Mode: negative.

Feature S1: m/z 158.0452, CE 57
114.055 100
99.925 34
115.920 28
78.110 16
Ion formula probably C6H8NO4-. Retention time: 119 s.
Peak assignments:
  114.055: C5H8NO2- (loss of CO2)

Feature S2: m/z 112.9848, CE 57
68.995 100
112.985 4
[M-H]- of C2HF3O2, probably Trifluoroacetic acid, O=C(O)C(F)(F)F. Likely class: Carboxylic acids and derivatives. A better scan would help confirm this. Retention time: 119 s.
Candidates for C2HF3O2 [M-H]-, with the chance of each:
  Trifluoroacetic acid, O=C(O)C(F)(F)F: 0.77
  none of these: 0.23
Peak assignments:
  68.995: CF3- (loss of CO2)
  112.985: C2F3O2- precursor

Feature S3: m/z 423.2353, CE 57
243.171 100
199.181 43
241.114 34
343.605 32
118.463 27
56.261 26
Ion formula probably C18H35N2O9-. Another ion of the same compound would help confirm this. Retention time: 120 s.
Peak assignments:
  199.181: C11H23N2O-
  243.171: C12H23N2O3- (loss of C6H12O6)

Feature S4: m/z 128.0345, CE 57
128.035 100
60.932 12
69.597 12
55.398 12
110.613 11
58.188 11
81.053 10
Ion formula probably C5H6NO3-. A better scan would help confirm this. Retention time: 119 s.

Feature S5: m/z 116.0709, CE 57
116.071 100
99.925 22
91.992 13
Composition C5H10NO2-; not identified further. A better scan would help confirm this. Retention time: 121 s.

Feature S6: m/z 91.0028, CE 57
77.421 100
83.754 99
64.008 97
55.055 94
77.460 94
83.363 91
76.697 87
Likely inorganic or metal-containing ion. A better scan would help confirm this. Retention time: 120 s.

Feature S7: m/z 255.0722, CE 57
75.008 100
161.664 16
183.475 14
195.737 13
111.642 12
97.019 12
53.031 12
Ion formula probably C8H15O9-. Retention time: 118 s.
Peak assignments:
  75.008: C2H3O3- (loss of C6H12O6)

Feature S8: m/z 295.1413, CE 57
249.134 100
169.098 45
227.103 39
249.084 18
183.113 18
Ion formula probably C13H19N4O4-. Retention time: 119 s.
Peak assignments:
  169.098: C8H13N2O2- (loss of C5H6N2O2)
  183.113: C9H15N2O2- (loss of C4H4N2O2)
  227.103: C10H15N2O4- (loss of C3H4N2)
  249.084: C12H13N2O4- (loss of CH6N2)
  249.134: C12H17N4O2- (loss of CH2O2)

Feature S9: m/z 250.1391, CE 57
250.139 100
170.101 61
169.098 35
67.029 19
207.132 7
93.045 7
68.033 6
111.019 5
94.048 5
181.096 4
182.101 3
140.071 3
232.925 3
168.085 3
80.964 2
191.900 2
Ion formula probably C12H17N4O2-. The selected precursor is its M+1 isotope peak. Retention time: 120 s.

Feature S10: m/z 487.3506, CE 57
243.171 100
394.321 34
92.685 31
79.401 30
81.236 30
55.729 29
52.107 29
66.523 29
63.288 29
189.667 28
Composition C24H47N4O6-; not identified further. Another ion of the same compound would help confirm this. Some main peaks are unassigned, so the spectrum may be mixed. Retention time: 122 s.

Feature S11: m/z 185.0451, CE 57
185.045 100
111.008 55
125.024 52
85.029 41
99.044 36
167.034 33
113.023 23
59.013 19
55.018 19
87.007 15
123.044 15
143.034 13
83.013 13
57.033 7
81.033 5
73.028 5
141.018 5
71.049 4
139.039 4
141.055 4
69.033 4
Ion formula probably C8H9O5-. This spectrum alone may not be enough to confirm it. Retention time: 123 s.
Peak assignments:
  55.018: C3H3O- (loss of C5H6O4)
  57.033: C3H5O- (loss of C5H4O4)
  59.013: C2H3O2- (loss of C6H6O3)
  69.033: C4H5O- (loss of C4H4O4)
  71.049: C4H7O- (loss of C4H2O4)
  73.028: C3H5O2- (loss of C5H4O3)
  81.033: C5H5O- (loss of C3H4O4)
  83.013: C4H3O2- (loss of C4H6O3)
  85.029: C4H5O2- (loss of C4H4O3)
  87.007: C3H3O3- (loss of C5H6O2)
  99.044: C5H7O2- (loss of C3H2O3)
  111.008: C5H3O3- (loss of C3H6O2)
  113.023: C5H5O3- (loss of C3H4O2)
  123.044: C7H7O2- (loss of CH2O3)
  125.024: C6H5O3- (loss of C2H4O2)
  139.039: C7H7O3- (loss of CH2O2)
  141.018: C6H5O4- (loss of C2H4O)
  141.055: C7H9O3- (loss of CO2)
  143.034: C6H7O4- (loss of C2H2O)
  167.034: C8H7O4- (loss of H2O)
  185.045: C8H9O5- precursor

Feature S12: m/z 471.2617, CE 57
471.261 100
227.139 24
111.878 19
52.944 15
Ion formula probably C25H35N4O5-. Another ion of the same compound would help confirm this. Retention time: 122 s.

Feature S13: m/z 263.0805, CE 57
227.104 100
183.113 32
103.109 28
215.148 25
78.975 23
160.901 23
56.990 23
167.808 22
Composition C10H16ClN2O4-; not identified further. Another ion of the same compound would help confirm this. Retention time: 117 s.

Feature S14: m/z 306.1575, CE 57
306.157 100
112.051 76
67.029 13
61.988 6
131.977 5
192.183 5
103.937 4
No formula scored well. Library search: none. Retention time: 121 s.

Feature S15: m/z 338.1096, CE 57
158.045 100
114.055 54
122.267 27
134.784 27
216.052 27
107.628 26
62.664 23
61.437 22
Ion formula probably C12H20NO10-. Retention time: 120 s.
Peak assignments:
  114.055: C5H8NO2-
  158.045: C6H8NO4- (loss of C6H12O6)

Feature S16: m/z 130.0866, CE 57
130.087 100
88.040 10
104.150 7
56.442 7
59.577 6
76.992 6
Composition C6H12NO2-; not identified further. A better scan would help confirm this. Retention time: 119 s.

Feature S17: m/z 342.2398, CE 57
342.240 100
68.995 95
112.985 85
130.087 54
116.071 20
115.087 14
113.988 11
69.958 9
Likely formula C17H33N3O4 ([M-H]-, ion C17H32N3O4-). Some main peaks are unassigned, so the spectrum may be mixed. Retention time: 117 s.

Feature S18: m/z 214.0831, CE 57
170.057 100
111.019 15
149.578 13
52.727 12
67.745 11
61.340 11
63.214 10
Likely formula C8H13N3O4 ([M-H]-, ion C8H12N3O4-). Retention time: 121 s.
Peak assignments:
  111.019: C4H3N2O2- (loss of C4H9NO2)
  170.057: C6H8N3O3- (loss of C2H4O)

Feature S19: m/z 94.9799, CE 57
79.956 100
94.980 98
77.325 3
[M-H]- of CH4O3S, probably Methanesulfonic acid, CS(=O)(=O)O. A better scan would help confirm this. Retention time: 120 s.
Candidates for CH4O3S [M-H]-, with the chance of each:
  Methanesulfonic acid, CS(=O)(=O)O: 0.76
  none of these: 0.24

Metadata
Mass spectrometer: Thermo Q Exactive HF hybrid Orbitrap
Run details: medium: Brain Heart Infusion; material: bacterial growth medium; treatment: Naphazolinehydrochloride; dose: 20 µM; run type: medium control; chromatography: HILIC; ACQUITY UPLC BEH Amide (150 x 2.1mm,1.7um)
Data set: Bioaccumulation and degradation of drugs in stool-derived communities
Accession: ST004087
